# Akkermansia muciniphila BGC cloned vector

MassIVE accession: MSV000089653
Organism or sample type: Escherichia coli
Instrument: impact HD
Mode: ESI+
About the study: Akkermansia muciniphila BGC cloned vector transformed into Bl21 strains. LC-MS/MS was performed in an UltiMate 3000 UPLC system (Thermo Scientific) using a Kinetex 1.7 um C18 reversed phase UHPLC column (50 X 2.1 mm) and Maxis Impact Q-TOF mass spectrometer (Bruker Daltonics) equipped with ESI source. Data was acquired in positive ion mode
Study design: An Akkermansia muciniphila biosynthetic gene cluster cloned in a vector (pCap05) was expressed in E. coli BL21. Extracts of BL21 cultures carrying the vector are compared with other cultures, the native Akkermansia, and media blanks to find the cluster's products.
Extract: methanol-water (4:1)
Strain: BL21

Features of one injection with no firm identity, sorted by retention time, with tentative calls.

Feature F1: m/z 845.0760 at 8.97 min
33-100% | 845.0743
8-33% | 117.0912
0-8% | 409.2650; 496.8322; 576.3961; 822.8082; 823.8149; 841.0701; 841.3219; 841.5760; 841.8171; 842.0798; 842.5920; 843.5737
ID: By mass alone: 117.0912 C6H13O2+.

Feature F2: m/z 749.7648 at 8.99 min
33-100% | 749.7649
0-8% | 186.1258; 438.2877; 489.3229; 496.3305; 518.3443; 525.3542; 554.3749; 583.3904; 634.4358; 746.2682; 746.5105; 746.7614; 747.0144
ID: Unknown.

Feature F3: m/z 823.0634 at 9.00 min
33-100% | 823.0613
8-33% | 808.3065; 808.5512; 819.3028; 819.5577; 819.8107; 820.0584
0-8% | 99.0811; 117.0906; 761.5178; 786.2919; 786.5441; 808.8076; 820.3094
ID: By mass alone: 99.0811 C6H11O+.

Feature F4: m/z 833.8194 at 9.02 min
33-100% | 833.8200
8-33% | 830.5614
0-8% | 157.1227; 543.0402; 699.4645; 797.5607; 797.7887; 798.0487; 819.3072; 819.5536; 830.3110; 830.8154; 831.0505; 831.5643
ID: By mass alone: 157.1227 C9H17O2+.

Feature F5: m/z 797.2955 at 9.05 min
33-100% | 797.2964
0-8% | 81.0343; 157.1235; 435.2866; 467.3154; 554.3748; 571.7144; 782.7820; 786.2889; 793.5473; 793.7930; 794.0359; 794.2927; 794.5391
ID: By mass alone: 81.0343 C5H5O+.

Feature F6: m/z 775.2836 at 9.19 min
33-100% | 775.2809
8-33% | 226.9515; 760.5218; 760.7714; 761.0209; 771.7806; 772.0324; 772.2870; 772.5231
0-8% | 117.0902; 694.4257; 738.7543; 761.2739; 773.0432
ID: Not annotated.

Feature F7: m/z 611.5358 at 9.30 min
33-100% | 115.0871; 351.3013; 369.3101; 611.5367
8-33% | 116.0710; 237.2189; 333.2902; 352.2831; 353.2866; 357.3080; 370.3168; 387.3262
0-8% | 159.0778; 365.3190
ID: By mass alone: 116.0710 C5H10NO2+, 115.0871 C5H11N2O+.
